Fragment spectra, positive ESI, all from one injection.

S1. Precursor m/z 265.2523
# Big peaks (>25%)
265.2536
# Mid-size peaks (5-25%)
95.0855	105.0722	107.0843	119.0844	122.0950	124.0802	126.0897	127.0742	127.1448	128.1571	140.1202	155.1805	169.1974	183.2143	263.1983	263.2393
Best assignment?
Ion formula C18H33O+; adduct and structure open. A better scan would help confirm this. RT 599 s.

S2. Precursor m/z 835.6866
# Big peaks (>25%)
184.0744
# Mid-size peaks (5-25%)
125.0010 [C2H6O4P+]	185.0754	832.5842	833.5410	833.5823	835.6856 [C46H96N2O8P+ (precursor)]
# Small peaks (<5%)
259.2066 [C18H27O+]	436.3302	652.6385 [C45H82NO+]	833.4273
Identity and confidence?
Best ion formula, uncertain: C46H96N2O8P+. RT 614 s.

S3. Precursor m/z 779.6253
# Big peaks (>25%)
184.0736	779.6293 [C42H88N2O8P+ (precursor)]
# Mid-size peaks (5-25%)
124.9988	132.0656 [C5H10NO3+]	168.0787 [C5H15NO3P+]	185.0757	204.0936	415.2572	500.2690	591.5629	637.5328	776.5812	776.6570	777.5682	777.6383
# Small peaks (<5%)
107.0506 [C7H7O+]	111.0547 [C5H7N2O+]	295.1321	304.2362	369.2515	392.2993	549.3388	591.9083	760.4936	761.6458	775.5164	777.4120
What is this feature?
Probably PC 34:0, C42H84NO8P, as [M+NH4]+. RT 602 s.

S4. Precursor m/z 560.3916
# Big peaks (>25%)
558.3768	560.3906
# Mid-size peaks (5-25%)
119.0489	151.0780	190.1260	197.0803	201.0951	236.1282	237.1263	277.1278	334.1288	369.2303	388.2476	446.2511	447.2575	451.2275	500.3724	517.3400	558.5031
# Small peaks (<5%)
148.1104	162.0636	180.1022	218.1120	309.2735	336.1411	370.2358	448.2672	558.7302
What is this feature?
Best ion formula, uncertain: C31H55NNaO6+. A better scan would help confirm this. RT 617 s.

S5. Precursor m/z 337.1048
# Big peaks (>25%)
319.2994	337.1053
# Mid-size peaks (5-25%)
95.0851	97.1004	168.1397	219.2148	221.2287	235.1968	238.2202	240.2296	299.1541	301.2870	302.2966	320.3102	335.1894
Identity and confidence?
Best ion formula, uncertain: C18H18NaO5+. This spectrum alone may not be enough to confirm it. RT 606 s.

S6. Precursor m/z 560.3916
# Big peaks (>25%)
197.0808 [C10H13O4+]	448.2583	558.3757	560.3938 [C31H55NNaO6+ (precursor)]
# Mid-size peaks (5-25%)
123.0442 [C7H7O2+]	133.0653 [C9H9O+]	151.0746 [C9H11O2+]	179.0705 [C10H11O3+]	180.0697	181.1232 [C11H17O2+]	198.0804	208.1336 [C12H18NO2+]	236.1275	239.0959	258.0998 [C11H16NO6+]	279.0832	318.1304 [C15H21NNaO5+]	336.1364	369.2253	388.2574	391.2015	446.2493 [C23H37NNaO6+]	449.2656	451.2325	503.3371 [C28H48NaO6+ (loss of C3H7N)]	557.4265	558.4838
Identity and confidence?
Best ion formula, uncertain: C31H55NNaO6+. RT 613 s.

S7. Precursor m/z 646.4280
# Big peaks (>25%)
646.4309 [C35H61NNaO8+ (precursor)]
# Mid-size peaks (5-25%)
121.1041	190.1322	216.1429	234.1480	235.1360	244.1372	245.1264	262.1476	280.1515 [C13H23NNaO4+]	301.1453 [C18H21O4+]	362.1504	391.2030	474.2827 [C25H41NNaO6+]	475.2836	505.3599	526.3887	534.3054 [C27H45NNaO8+]	585.3972	586.4093 [C33H57NNaO6+ (loss of C2H4O2)]	587.4087	643.4534	644.4155
# Small peaks (<5%)
247.1357	492.3056	535.2948	584.4034	642.6187
Annotation?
Ion C35H61NNaO8+, likely [M+Na]+ of C35H61NO8; structure open. A better scan would help confirm this. RT 620 s.

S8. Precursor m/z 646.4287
# Big peaks (>25%)
644.4072	646.4282 [C35H61NNaO8+ (precursor)]
# Mid-size peaks (5-25%)
171.1172 [C13H15+]	188.1480	207.1379 [C13H19O2+]	216.1421	217.1223 [C14H17O2+]	234.1454 [C12H21NNaO2+]	244.1332	245.1409	262.1470	280.1552 [C15H22NO4+]	302.1383	396.2803	414.2631 [C23H37NNaO4+]	474.2809 [C25H41NNaO6+]	475.2858	534.3000	586.4072 [C33H57NNaO6+ (loss of C2H4O2)]	587.4145
# Small peaks (<5%)
153.0031 [C3H5O7+]	235.1302 [C12H20NaO3+]	281.1560	333.1589	415.2676	526.3827	588.4138	614.4348
Which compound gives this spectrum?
Ion C35H61NNaO8+, likely [M+Na]+ of C35H61NO8; structure open. A better scan would help confirm this. RT 618 s.

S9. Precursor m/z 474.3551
# Big peaks (>25%)
474.3547 [C29H48NO4+ (precursor)]
# Mid-size peaks (5-25%)
125.0606 [C7H9O2+]	153.0551 [C8H9O3+]	171.0656 [C8H11O4+]	172.0875	362.2290
# Small peaks (<5%)
107.0505 [C7H7O+]	154.0548	172.0660	193.8853	283.1924 [C16H27O4+]	305.1694	363.2401	395.2980 [C27H39O2+ (loss of C2H9NO2)]	414.3780	417.3087	452.3715	455.3935	456.3654	471.3118	472.2675	472.3327	472.4663
Identity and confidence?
Best ion formula, uncertain: C29H48NO4+. A better scan would help confirm this. RT 623 s.

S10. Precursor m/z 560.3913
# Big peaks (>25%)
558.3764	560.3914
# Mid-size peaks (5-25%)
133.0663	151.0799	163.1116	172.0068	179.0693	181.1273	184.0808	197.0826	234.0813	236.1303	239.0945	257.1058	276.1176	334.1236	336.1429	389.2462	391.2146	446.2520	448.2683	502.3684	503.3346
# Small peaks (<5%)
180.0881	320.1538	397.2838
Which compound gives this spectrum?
Best ion formula, uncertain: C31H55NNaO6+. A better scan would help confirm this. RT 616 s.

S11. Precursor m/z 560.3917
# Big peaks (>25%)
197.0807 [C10H13O4+]	560.3916 [C31H55NNaO6+ (precursor)]
# Mid-size peaks (5-25%)
56.0295	97.0993	151.0759 [C9H11O2+]	177.0916 [C11H13O2+]	179.0698 [C10H11O3+]	181.1223 [C11H17O2+]	198.0857	208.1327	257.1002 [C10H18NaO6+]	320.1470 [C15H23NNaO5+]	336.1326	368.2463 [C20H34NO5+]	369.2308 [C20H33O6+]	391.2108 [C20H32NaO6+]	446.2489 [C23H37NNaO6+]	448.2636	451.2208	452.2297	481.3500	485.3463	489.8458	503.3287	504.3422	558.3779	558.4478
Which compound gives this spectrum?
Ion C31H55NNaO6+, likely [M+Na]+ of C31H55NO6; structure open. A better scan would help confirm this. RT 612 s.

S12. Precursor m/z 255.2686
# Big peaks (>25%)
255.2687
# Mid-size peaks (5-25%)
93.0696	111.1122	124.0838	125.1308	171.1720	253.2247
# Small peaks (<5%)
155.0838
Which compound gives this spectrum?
Best ion formula, uncertain: C17H35O+. A better scan would help confirm this. RT 621 s.

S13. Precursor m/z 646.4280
# Big peaks (>25%)
644.4088	646.4278 [C35H61NNaO8+ (precursor)]
# Mid-size peaks (5-25%)
121.1061	152.1064 [C9H14NO+]	205.0772	219.1381 [C14H19O2+]	223.0967 [C12H15O4+]	224.1083 [C15H14NO+]	232.1319	234.1476	235.1484 [C18H19+]	241.1158	256.1375 [C9H22NO7+]	262.1483	274.1421	280.1506 [C13H23NNaO4+]	302.1362 [C15H21NNaO4+]	320.1536	391.2083 [C20H32NaO6+]	472.2654 [C25H39NNaO6+]	474.2805 [C25H41NNaO6+]	584.3948	586.4087 [C33H57NNaO6+ (loss of C2H4O2)]	587.4114	629.3971	629.5118	644.5069	644.5797
What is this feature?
Best ion formula, uncertain: C35H61NNaO8+. A better scan would help confirm this. RT 612 s.

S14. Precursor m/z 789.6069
# Big peaks (>25%)
184.0744
# Mid-size peaks (5-25%)
185.0740	789.6075 [C43H86N2O8P+ (precursor)]
# Small peaks (<5%)
125.0006 [C2H6O4P+]	738.5555	757.5754	758.5869	770.5618
What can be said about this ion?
Best ion formula, uncertain: C43H86N2O8P+. RT 598 s.

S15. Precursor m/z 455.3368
# Big peaks (>25%)
153.0554 [C8H9O3+]	171.0658 [C8H11O4+]	283.1898 [C16H27O4+]
# Mid-size peaks (5-25%)
154.0583	284.1945
What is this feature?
Ion C26H47O6+, likely [M+H]+ of C26H46O6; structure open. Another ion of the same compound would help confirm this. RT 617 s.

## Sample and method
Source: Tunicata
MS platform: Bruker Maxis qTOF
Preparation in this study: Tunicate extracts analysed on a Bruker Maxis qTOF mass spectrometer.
Sample: method: Bruker Maxis qTOF; setting: South Africa marine collection; material: tunicate extract
Study: South African Tunicate Collection
Keywords: Tunicates
Accession: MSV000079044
